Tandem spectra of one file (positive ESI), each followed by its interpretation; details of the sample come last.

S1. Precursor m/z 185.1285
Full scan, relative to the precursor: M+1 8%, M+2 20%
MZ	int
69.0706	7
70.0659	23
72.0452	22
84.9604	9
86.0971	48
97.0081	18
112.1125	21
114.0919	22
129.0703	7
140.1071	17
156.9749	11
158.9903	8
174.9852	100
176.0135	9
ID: The ion is C9H17N2O2+. Class: Carboxylic acids and derivatives. Eluted at 2.7 min. Energy setting: 55.
Fragment ions: 69.0706 C5H9+ | 70.0659 C4H8N+ | 72.0452 C3H6NO+ | 86.0971 C5H12N+ loss of C4H5NO2 | 112.1125 C7H14N+ loss of C2H3NO2 | 114.0919 C6H12NO+ loss of C3H5NO | 140.1071 C8H14NO+ loss of CH3NO
Possible structures for C9H16N2O2 [M+H]+ (probability): 3-methyl-6-(2-methylpropyl)piperazine-2,5-dione, CC(C)CC1NC(=O)C(C)NC1=O (18%) | other (82%)

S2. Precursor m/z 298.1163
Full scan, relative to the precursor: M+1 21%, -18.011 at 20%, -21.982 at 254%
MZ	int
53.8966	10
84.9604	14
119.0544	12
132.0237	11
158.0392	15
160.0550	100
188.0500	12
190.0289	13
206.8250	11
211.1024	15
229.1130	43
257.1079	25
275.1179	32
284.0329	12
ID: The ion is C14H17N3NaO3+. Another ion of the same compound would help confirm this. Much of the strong signal is not assigned to this ion. Eluted at 2.7 min. Energy setting: 55.

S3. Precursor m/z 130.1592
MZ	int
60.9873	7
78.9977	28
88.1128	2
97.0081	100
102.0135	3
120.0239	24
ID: Best ion formula, uncertain: C8H20N+. Much of the strong signal is not assigned to this ion. The spectrum may be mixed. Eluted at 2.7 min. Energy setting: 55.

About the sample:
Organism or sample type: Bacteroides fragilis
Acquired on: Thermo Q-Exactive HF
Material: microbial cells
Strain: ATCC 25285
Time: 24 h
Method: Fmoc-derivatization-LC-HRMS
Treatment: 13C-labelled inulin tracer
Run details: sample source: Bacteroides fragilis cells
Title: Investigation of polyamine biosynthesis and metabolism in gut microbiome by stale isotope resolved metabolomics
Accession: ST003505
